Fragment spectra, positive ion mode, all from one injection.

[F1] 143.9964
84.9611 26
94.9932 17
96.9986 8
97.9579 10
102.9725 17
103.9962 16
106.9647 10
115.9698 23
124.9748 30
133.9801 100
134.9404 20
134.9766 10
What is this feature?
Reads as inorganic or metal-containing ion. (p = 0.80). Retention 0.2 min.

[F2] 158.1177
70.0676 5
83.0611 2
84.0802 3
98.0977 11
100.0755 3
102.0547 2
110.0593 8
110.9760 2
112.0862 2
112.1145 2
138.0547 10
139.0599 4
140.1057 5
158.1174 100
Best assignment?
Likely formula C8H15NO2 ([M+H]+, ion C8H16NO2+). Retention 0.4 min.

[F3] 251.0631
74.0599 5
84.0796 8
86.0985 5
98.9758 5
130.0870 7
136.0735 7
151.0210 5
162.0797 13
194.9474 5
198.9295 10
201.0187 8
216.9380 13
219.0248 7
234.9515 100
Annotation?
Low-mass fragments fit 74.0599 C3H8NO+. Retention 0.8 min.

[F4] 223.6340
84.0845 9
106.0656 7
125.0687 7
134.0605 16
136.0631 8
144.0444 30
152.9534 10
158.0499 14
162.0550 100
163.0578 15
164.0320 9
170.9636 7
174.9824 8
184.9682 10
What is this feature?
No annotation. Retention 1.1 min.

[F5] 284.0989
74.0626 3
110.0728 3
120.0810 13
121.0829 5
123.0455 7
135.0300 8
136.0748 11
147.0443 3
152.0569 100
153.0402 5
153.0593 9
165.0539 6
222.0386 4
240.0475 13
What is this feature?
Likely formula C10H13N5O5 ([M+H]+, ion C10H14N5O5+). (p = 0.85). Retention 1.2 min.
Peak assignments: 120.0810: C8H10N+; 135.0300: C5H3N4O+; 152.0569: C5H6N5O+; 153.0402: C5H5N4O2+

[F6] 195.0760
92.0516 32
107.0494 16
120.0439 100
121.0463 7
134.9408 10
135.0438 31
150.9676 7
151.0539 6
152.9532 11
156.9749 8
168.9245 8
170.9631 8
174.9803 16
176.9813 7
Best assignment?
Likely formula C9H10N2O3 ([M+H]+, ion C9H11N2O3+). A better scan would help confirm this. (p = 0.92). Retention 2.0 min.
Possible structures for C9H10N2O3 [M+H]+ (probability): 29% 4-Aminohippuric acid, Nc1ccc(C(=O)NCC(=O)O)cc1; 4% 2-Aminohippuric acid, Nc1ccccc1C(=O)NCC(=O)O; 67% other
Peak assignments: 107.0494: C7H7O+ (C2H4N2O2 lost); 120.0439: C7H6NO+ (C2H5NO2 lost); 135.0438: C8H7O2+ (CH4N2O lost)

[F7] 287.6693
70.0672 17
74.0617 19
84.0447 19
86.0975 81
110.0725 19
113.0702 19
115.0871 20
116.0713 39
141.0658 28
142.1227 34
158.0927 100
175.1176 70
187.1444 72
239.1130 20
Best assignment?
Low-mass fragments fit 84.0447 C4H6NO+. Often a marker: 84.0447 (glutamate or glutamine fragment); isomers are possible. Retention 2.5 min.

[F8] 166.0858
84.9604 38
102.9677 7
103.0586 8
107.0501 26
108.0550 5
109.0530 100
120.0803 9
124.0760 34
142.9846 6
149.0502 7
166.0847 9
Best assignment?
Best ion formula, uncertain: C9H12NO2+. May be an in-source fragment. (p = 0.69). Retention 2.5 min.
Peak assignments: 107.0501: C7H7O+ (C2H5NO lost); 109.0530: C6H7NO+•; 120.0803: C8H10N+ (CH2O2 lost); 124.0760: C7H10NO+ (C2H2O lost); 166.0847: C9H12NO2+ precursor

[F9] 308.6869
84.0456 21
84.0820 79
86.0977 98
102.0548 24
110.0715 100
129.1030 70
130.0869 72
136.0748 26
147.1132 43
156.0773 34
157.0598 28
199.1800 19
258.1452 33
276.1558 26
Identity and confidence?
Low-mass fragments fit 102.0548 C4H8NO2+. Retention 2.8 min.

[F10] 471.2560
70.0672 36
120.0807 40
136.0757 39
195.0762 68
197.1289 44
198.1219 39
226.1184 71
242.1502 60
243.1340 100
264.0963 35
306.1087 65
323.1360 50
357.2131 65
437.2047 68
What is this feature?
Likely formula C20H34N6O7 ([M+H]+, ion C20H35N6O7+). (p = 0.84). Retention 3.1 min.
Possible structures for C20H34N6O7 [M+H]+ (probability): 12% CC(C)CC(NC(=O)C(CCC(N)=O)NC(=O)C1CCCN1C(=O)C(N)CC(N)=O)C(=O)O (in silico); 7% CCC(C)C(NC(=O)C(CCC(N)=O)NC(=O)C1CCCN1C(=O)C(N)CC(N)=O)C(=O)O (in silico); 81% other
Peak assignments: 120.0807: C8H10N+; 136.0757: C8H10NO+; 195.0762: C9H11N2O3+; 197.1289: C10H17N2O2+; 198.1219: C7H14N6O+•; 226.1184: C10H16N3O3+; 242.1502: C11H20N3O3+; 243.1340: C11H19N2O4+; 323.1360: C14H19N4O5+; 357.2131: C16H29N4O5+

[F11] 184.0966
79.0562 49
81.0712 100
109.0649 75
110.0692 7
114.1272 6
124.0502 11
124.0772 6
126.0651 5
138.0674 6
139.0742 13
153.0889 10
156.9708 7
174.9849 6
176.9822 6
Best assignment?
Best ion formula, uncertain: C9H14NO3+. Another ion of the same compound would help confirm this. Retention 3.4 min.

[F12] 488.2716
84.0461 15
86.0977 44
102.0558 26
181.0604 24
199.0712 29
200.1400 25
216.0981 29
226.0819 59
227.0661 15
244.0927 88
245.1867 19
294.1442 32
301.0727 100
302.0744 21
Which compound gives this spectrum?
Likely formula C21H37N5O8 ([M+H]+, ion C21H38N5O8+). (p = 0.94). Retention 3.5 min.
Peak assignments: 102.0558: C4H8NO2+; 181.0604: C8H9N2O3+; 199.0712: C8H11N2O4+; 200.1400: C9H18N3O2+; 216.0981: C8H14N3O4+; 226.0819: C9H12N3O4+; 227.0661: C9H11N2O5+; 244.0927: C9H14N3O5+; 245.1867: C12H25N2O3+; 294.1442: C14H20N3O4+

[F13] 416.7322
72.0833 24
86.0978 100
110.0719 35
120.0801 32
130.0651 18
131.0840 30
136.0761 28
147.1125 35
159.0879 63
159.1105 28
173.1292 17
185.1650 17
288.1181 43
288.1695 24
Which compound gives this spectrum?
Low-mass fragments fit 147.1125 C6H15N2O2+, 136.0761 C8H10NO+, 130.0651 C9H8N+. Often a marker: 136.0761 (tyrosine immonium), 130.0651 (indole methylene); isomers are possible. Retention 3.6 min.

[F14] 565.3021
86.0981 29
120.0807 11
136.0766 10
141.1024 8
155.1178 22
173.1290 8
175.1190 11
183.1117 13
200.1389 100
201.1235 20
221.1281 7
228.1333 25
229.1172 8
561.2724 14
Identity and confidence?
Low-mass fragments fit 173.1290 C8H17N2O2+, 155.1178 C8H15N2O+, 141.1024 C7H13N2O+, 120.0807 C8H10N+. Retention 3.6 min.

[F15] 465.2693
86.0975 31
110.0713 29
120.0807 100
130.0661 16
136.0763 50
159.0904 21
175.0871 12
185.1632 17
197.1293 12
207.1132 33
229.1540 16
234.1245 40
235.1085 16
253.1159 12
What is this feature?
Low-mass fragments fit 136.0763 C8H10NO+, 120.0807 C8H10N+, 110.0713 C5H8N3+. Often a marker: 136.0763 (tyrosine immonium), 120.0807 (phenylalanine immonium), 110.0713 (histidine immonium); isomers are possible. Retention 3.7 min.

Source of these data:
Organism: Mus musculus
Instrument: maXis
Preparation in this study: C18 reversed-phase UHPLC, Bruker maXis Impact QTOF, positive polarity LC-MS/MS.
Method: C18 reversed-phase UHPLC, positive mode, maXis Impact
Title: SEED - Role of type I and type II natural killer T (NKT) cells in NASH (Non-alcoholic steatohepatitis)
